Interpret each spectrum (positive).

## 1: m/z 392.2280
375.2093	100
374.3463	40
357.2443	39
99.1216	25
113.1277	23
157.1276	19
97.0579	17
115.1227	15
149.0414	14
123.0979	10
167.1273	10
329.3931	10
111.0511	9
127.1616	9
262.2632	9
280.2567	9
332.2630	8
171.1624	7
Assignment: Tentative composition C18H34NO8+. A better scan would help confirm this. Much of the strong signal is not assigned to this ion. tR 2.1 min.

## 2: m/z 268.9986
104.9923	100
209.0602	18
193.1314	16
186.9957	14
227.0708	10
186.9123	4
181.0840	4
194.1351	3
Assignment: Tentative composition C10H7Cl2N4O+. A better scan would help confirm this. Much of the strong signal is not assigned to this ion. tR 2.6 min.

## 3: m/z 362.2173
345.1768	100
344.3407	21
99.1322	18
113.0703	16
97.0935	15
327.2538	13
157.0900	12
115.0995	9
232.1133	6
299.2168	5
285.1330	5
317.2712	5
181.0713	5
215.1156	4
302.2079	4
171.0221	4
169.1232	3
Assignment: Composition C17H32NO7+; not identified further. A better scan would help confirm this. tR 1.7 min.

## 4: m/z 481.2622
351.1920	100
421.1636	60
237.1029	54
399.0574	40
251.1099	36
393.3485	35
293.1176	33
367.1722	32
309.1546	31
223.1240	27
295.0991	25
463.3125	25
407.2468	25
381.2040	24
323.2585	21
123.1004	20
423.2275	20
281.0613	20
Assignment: Composition C20H42NaO11+; not identified further. Another ion of the same compound would help confirm this. tR 2.6 min.

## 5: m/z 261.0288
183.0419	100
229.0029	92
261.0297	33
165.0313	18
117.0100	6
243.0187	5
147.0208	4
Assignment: Likely calcium adduct ion: CaC8H13O7+. tR 2.5 min.

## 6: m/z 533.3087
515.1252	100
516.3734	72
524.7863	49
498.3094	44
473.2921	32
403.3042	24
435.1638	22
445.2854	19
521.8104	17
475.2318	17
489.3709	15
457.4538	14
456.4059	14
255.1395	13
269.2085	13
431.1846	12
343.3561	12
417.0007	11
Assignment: Tentative composition C28H46NaO8+. Much of the strong signal is not assigned to this ion. tR 2.0 min.

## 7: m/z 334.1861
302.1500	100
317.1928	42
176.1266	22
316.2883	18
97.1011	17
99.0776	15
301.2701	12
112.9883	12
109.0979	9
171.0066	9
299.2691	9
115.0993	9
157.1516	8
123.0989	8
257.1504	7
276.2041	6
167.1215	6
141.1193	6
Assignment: Composition C15H28NO7+; not identified further. A better scan would help confirm this. Much of the strong signal is not assigned to this ion. tR 2.5 min.

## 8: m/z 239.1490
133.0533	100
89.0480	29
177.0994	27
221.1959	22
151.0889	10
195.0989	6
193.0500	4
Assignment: Composition C10H23O6+; not identified further. A better scan would help confirm this. Much of the strong signal is not assigned to this ion. tR 2.5 min.

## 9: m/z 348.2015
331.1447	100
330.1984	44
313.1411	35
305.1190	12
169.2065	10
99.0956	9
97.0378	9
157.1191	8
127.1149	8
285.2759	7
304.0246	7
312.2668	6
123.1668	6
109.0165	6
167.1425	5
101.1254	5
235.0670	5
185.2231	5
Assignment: Tentative composition C16H30NO7+. A better scan would help confirm this. Much of the strong signal is not assigned to this ion. tR 2.2 min.

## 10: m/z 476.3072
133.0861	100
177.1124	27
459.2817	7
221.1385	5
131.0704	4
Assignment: Likely decaethylene glycol, OCCOCCOCCOCCOCCOCCOCCOCCOCCOCCO (C20H42O11, [M+NH4]+). Class: Organooxygen compounds. tR 2.6 min.
Fragment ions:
459.2817: C20H43O11+ (loss of NH3)
221.1385: C10H21O5+
177.1124: C8H17O4+
133.0861: C6H13O3+
Possible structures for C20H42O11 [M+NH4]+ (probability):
86% decaethylene glycol, OCCOCCOCCOCCOCCOCCOCCOCCOCCOCCO
14% not listed

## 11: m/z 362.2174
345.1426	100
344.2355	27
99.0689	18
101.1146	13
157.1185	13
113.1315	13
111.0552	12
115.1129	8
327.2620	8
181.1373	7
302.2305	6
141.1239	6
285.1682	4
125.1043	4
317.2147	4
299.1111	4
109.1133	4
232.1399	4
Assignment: Composition C17H32NO7+; not identified further. A better scan would help confirm this. Much of the strong signal is not assigned to this ion. tR 2.1 min.

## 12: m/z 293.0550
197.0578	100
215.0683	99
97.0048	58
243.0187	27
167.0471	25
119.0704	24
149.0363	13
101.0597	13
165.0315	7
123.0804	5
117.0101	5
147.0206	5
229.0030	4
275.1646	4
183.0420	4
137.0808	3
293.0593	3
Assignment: Reads as inorganic or metal-containing ion. A better scan would help confirm this. tR 2.4 min.

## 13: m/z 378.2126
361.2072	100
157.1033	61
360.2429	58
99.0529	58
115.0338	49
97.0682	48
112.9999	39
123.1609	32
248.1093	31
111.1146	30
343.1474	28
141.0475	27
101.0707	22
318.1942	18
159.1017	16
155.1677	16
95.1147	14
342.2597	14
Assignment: Small ions: 159.1017 C8H15O3+, 101.0707 C4H9N2O+. tR 2.1 min.

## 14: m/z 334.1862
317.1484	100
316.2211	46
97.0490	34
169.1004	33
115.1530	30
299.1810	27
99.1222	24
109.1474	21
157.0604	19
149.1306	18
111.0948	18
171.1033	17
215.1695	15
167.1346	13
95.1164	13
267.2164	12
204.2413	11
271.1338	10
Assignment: Composition C15H28NO7+; not identified further. A better scan would help confirm this. Much of the strong signal is not assigned to this ion. tR 2.1 min.

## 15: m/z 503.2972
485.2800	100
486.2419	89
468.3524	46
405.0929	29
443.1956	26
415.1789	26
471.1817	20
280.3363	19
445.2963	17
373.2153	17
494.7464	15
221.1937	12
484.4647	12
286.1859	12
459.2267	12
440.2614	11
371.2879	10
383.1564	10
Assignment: Tentative composition C27H44NaO7+. tR 2.2 min.

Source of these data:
Source: Homo sapiens
MS platform: LTQ Velos ETD
Method: LC-MS/MS lipidomics positive mode
Clinical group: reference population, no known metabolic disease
Material: blood plasma
Dataset: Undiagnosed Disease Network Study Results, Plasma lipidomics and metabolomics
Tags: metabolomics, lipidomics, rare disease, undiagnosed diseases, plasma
